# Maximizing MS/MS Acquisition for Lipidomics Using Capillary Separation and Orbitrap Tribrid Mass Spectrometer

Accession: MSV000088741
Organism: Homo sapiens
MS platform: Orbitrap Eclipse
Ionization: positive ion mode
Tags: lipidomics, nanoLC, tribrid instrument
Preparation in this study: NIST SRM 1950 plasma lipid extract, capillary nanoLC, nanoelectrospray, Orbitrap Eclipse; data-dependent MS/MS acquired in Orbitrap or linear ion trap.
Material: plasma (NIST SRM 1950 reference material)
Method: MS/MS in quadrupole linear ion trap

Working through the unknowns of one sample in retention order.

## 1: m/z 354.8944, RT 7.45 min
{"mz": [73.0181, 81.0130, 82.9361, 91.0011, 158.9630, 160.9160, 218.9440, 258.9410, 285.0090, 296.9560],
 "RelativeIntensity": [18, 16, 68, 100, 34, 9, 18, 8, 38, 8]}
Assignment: Likely inorganic or metal-containing ion. This scan alone may not settle the call. (p = 0.78)

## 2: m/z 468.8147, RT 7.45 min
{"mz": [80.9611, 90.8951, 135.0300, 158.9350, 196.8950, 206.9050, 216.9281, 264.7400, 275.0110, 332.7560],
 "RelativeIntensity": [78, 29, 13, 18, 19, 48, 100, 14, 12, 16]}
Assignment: Likely inorganic or metal-containing ion. (p = 0.65)

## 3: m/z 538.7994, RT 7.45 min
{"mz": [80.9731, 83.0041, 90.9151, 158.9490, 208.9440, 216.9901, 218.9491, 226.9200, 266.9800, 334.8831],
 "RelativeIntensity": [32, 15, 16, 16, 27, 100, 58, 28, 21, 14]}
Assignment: Likely inorganic or metal-containing ion. (p = 0.65)

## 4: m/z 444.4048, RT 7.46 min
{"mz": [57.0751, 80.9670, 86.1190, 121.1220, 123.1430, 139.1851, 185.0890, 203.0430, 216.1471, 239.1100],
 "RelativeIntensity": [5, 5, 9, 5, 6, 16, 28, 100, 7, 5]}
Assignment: Tentative composition C26H54NO4+. Much of the strong signal is not assigned to this ion.

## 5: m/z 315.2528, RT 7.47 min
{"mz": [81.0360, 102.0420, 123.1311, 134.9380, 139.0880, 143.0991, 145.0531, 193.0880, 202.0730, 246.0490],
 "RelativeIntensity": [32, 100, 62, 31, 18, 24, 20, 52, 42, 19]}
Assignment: Tentative composition C18H35O4+. Much of the strong signal is not assigned to this ion.

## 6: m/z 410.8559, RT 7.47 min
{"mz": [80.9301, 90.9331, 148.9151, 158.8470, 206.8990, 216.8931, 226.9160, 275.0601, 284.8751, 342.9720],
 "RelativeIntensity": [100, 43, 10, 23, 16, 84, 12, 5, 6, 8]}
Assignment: Likely inorganic or metal-containing ion. (p = 0.65)

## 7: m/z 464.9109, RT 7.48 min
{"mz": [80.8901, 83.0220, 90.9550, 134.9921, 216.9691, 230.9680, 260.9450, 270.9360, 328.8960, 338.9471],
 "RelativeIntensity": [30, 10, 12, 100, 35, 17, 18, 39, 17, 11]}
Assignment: Likely inorganic or metal-containing ion. (p = 0.65)

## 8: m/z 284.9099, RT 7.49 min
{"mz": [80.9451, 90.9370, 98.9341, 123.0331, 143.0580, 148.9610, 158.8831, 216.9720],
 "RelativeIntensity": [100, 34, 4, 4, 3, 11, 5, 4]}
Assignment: Likely inorganic or metal-containing ion. (p = 0.65)

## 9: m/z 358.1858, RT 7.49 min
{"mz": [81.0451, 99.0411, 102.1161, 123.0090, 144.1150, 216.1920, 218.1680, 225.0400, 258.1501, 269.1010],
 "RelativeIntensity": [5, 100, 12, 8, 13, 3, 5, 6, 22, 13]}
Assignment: The ion is C17H28NO7+. This scan alone may not settle the call. Much of the strong signal is not assigned to this ion.

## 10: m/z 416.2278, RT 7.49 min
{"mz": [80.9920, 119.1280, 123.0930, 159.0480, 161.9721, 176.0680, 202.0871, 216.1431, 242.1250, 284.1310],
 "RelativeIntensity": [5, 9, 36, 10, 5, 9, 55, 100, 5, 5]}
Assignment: The ion is C20H34NO8+. This scan alone may not settle the call. Much of the strong signal is not assigned to this ion.

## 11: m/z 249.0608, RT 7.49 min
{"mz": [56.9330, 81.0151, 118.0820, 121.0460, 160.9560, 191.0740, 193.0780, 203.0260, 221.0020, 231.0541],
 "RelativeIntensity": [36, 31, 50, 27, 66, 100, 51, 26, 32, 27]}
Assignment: No annotation.

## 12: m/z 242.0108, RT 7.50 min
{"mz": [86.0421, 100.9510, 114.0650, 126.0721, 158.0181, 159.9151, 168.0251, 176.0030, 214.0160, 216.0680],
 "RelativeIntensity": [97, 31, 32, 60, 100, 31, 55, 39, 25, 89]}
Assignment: Mass differences fit CO to 214.0160.

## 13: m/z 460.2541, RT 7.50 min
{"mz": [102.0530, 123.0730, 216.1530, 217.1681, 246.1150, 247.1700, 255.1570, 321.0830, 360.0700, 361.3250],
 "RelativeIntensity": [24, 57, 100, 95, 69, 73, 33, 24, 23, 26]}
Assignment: Tentative composition C22H38NO9+. This scan alone may not settle the call. Much of the strong signal is not assigned to this ion.

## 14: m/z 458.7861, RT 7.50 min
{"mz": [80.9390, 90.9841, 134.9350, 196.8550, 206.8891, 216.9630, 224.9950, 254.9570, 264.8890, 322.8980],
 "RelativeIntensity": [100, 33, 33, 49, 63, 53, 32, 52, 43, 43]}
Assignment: Likely inorganic or metal-containing ion. (p = 0.65)

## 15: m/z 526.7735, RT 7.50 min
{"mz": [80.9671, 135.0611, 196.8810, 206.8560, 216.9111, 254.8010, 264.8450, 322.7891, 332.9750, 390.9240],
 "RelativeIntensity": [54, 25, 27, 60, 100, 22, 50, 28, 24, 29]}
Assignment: Likely inorganic or metal-containing ion. (p = 0.65)

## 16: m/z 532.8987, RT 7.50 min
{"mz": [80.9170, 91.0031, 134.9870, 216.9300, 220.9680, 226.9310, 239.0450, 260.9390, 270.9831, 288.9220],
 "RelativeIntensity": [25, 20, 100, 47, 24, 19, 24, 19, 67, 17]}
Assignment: Likely inorganic or metal-containing ion. (p = 0.65)

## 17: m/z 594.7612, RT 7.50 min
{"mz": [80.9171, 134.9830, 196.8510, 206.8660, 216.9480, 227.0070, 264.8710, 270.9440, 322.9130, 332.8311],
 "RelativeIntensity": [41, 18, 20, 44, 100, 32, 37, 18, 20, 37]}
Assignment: Likely inorganic or metal-containing ion. (p = 0.65)

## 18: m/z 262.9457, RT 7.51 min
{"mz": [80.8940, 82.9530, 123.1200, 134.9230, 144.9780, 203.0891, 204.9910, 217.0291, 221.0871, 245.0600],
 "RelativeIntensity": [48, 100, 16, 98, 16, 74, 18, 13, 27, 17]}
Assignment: Not annotated.

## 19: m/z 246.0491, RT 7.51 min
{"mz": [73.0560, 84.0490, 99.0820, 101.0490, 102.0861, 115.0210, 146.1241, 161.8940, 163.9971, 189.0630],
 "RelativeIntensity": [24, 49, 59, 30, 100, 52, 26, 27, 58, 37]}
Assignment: Unknown.

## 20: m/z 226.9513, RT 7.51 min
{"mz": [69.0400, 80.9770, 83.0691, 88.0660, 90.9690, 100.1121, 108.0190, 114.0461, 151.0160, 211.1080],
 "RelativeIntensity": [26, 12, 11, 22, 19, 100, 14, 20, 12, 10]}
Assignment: Not annotated.

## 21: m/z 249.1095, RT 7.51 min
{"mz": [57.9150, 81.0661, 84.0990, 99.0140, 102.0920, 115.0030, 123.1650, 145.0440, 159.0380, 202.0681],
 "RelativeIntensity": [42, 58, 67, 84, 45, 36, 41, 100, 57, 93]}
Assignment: Tentative composition C12H18NaO4+. Much of the strong signal is not assigned to this ion.

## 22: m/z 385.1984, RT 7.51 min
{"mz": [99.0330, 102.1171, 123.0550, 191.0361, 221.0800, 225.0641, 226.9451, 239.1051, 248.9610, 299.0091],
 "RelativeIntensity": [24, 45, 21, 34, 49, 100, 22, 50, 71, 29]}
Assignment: Unknown.

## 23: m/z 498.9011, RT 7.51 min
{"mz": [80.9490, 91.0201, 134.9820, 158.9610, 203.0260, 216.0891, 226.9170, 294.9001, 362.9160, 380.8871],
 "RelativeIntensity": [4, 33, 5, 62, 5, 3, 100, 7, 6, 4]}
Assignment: Likely salt cluster ion: C7H3O10F6Na6+. This scan alone may not settle the call. (p = 0.94)

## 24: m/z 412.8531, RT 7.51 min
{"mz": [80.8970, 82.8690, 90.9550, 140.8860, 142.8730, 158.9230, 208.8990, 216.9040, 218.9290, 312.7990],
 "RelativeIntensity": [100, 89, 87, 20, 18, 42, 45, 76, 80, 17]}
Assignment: Likely inorganic or metal-containing ion. (p = 0.65)

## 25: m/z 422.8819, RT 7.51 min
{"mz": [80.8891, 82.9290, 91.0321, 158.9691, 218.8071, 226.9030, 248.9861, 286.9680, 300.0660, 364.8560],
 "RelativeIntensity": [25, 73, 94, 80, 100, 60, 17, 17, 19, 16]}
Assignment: Likely inorganic or metal-containing ion. (p = 0.65)

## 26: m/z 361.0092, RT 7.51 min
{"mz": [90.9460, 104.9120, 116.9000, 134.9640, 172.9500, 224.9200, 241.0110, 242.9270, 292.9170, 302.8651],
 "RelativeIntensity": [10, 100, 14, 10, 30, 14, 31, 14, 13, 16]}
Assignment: Likely inorganic or metal-containing ion. (p = 0.65)

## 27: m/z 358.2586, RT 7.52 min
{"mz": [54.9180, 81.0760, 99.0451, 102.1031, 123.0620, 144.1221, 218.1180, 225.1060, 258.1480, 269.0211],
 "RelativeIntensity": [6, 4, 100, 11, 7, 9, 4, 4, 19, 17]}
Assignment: Tentative composition C19H36NO5+. This scan alone may not settle the call.

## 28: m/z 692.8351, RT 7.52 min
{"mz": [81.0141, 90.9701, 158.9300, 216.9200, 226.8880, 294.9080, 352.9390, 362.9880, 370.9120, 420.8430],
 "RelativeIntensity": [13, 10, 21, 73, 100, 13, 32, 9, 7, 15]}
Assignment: Likely inorganic or metal-containing ion. (p = 0.65)

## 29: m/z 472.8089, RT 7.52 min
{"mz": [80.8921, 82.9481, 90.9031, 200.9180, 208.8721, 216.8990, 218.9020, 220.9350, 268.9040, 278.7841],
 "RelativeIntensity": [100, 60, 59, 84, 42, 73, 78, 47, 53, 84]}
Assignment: Likely inorganic or metal-containing ion. (p = 0.65)

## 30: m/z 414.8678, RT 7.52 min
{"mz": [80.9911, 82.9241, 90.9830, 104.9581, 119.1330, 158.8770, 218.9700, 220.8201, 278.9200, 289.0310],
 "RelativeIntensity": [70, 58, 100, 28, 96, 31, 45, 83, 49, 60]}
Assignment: Likely inorganic or metal-containing ion. (p = 0.65)

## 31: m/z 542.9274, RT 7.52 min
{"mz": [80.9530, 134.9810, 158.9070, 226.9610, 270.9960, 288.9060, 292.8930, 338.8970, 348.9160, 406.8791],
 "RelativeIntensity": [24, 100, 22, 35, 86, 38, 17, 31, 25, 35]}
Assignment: Likely inorganic or metal-containing ion. (p = 0.65)

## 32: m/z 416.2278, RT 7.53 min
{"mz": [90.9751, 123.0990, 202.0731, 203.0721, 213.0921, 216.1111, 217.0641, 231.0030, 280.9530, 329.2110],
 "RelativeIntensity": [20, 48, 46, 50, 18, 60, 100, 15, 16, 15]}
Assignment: The ion is C20H34NO8+. This scan alone may not settle the call. Much of the strong signal is not assigned to this ion.

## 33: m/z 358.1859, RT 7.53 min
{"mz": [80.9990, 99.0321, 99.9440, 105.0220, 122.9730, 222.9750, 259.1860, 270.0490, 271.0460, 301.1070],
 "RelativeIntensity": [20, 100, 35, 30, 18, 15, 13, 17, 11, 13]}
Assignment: The ion is C17H28NO7+. This scan alone may not settle the call. Much of the strong signal is not assigned to this ion.

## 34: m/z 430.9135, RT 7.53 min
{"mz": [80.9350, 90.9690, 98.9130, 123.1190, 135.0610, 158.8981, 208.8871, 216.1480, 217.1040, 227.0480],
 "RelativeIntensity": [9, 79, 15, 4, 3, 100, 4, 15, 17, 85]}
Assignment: Likely inorganic or metal-containing ion. (p = 0.65)
